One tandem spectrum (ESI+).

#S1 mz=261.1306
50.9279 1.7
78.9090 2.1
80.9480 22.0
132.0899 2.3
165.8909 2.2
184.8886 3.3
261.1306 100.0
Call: Tentative composition C10H22NaO6+. Another ion of the same compound would help confirm this. tR 546 s.

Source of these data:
Species: Homo sapiens
Instrument: Q Exactive
Run details: material: urine; method: C18 RP-UHPLC, positive mode, Q Exactive
Title: IIN - Seed Urine Data
Keywords: Urine, Diabetes, Human
